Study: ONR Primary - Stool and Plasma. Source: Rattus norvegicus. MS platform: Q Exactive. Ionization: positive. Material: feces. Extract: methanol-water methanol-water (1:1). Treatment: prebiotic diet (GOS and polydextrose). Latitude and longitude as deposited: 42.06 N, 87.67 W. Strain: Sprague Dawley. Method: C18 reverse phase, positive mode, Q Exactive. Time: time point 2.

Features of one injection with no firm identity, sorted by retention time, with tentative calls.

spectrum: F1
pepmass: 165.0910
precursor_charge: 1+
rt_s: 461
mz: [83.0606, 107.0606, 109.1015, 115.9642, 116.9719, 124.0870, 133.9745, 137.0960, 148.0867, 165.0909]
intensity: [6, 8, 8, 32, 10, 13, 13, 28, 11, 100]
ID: Tentative composition C10H13O2+.

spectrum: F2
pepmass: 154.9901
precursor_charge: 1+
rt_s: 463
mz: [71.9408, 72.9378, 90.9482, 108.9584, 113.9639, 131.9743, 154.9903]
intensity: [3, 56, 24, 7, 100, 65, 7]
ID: Likely inorganic or metal-containing ion.

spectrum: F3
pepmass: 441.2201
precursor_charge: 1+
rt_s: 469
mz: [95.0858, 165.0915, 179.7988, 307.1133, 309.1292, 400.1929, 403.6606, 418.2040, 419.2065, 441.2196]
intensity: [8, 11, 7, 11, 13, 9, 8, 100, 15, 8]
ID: Fragments with one fitting formula: 165.0915 C10H13O2+, 95.0858 C7H11+.

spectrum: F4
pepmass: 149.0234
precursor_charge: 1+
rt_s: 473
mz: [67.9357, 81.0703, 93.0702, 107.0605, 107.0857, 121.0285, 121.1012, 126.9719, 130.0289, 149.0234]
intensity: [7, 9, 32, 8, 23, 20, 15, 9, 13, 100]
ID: Tentative composition C8H5O3+.

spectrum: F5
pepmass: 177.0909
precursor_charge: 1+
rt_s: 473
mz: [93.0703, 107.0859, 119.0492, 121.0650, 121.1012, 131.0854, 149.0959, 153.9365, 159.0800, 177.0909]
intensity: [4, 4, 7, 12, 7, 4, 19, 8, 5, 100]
annotation: ["C7H9+", "C8H11+", "C8H7O+", "C8H9O+", "C9H13+", "C10H11+", "C10H13O+", null, "C11H11O+", "C11H13O2+ precursor"]
ID: Ion C11H13O2+, likely [M+H]+ of C11H12O2; structure open.

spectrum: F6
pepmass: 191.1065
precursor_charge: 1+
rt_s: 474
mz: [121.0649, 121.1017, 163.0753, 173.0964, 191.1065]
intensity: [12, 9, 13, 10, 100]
annotation: ["C8H9O+", "C9H13+", "C10H11O2+", "C12H13O+", "C12H15O2+ precursor"]
ID: Ion C12H15O2+, likely [M+H]+ of C12H14O2; structure open.
Possible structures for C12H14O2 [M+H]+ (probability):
  2-(3-oxohex-1-enyl)cyclohexa-2,4-dien-1-one, CCCC(=O)C=CC1=CC=CCC1=O, p=21%
  4,6-bis(prop-1-enyl)benzene-1,3-diol, CC=Cc1cc(C=CC)c(O)cc1O, p=8%
  1-(3-hydroxy-6-methyl-2-prop-2-enylphenyl)ethanone, C=CCc1c(O)ccc(C)c1C(C)=O, p=4%
  other, p=67%

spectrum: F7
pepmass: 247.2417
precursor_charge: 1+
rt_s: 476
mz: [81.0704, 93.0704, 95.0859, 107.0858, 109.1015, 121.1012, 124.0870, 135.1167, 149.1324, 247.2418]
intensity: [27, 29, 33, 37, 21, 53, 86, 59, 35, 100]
annotation: ["C6H9+", "C7H9+", "C7H11+", "C8H11+", "C8H13+", "C9H13+", null, "C10H15+", "C11H17+", "C18H31+ precursor"]
ID: Composition C18H31+; not identified further.

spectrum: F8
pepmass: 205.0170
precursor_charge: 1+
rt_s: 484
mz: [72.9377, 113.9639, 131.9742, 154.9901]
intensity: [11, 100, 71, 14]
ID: Likely inorganic or metal-containing ion.

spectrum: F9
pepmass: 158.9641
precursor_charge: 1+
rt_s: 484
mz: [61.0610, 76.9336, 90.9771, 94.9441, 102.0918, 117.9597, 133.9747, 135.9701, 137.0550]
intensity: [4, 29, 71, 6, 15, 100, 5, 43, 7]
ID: Likely inorganic or metal-containing ion.

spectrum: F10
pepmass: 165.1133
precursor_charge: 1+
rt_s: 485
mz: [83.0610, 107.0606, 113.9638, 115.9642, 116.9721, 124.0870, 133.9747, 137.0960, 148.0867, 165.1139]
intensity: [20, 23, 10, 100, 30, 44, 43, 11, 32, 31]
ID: Tentative composition C8H13N4+.

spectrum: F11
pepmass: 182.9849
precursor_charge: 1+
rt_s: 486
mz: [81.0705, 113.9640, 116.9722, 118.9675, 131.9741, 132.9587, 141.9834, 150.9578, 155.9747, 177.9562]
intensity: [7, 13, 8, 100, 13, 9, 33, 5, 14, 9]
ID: Likely inorganic or metal-containing ion.

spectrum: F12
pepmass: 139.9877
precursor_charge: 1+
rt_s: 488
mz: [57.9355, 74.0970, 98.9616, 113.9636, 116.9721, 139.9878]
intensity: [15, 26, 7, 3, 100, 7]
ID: Likely inorganic or metal-containing ion.

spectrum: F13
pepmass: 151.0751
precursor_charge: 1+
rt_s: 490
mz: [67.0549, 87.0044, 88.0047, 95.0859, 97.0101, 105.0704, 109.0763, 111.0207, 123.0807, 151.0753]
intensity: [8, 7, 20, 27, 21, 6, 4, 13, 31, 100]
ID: Composition C9H11O2+; not identified further.

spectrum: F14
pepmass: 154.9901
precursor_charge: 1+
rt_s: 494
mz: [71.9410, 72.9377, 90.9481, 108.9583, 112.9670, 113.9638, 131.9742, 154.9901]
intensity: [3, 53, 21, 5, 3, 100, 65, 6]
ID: Likely inorganic or metal-containing ion.

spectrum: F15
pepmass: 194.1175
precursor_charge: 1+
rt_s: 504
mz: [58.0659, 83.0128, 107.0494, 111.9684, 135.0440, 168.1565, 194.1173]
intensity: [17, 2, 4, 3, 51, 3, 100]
annotation: ["C3H8N+", null, "C7H7O+", null, "C8H7O2+", null, "C11H16NO2+ precursor"]
ID: Tentatively (4-carboxyphenyl)methyl-trimethylazanium, C[N+](C)(C)Cc1ccc(C(=O)O)cc1 (C11H16NO2, [M]+).
Possible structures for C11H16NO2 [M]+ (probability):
  (4-carboxyphenyl)methyl-trimethylazanium, C[N+](C)(C)Cc1ccc(C(=O)O)cc1, p=58%
  (3-carboxyphenyl)methyl-trimethylazanium, C[N+](C)(C)Cc1cccc(C(=O)O)c1, p=6%
  other, p=36%
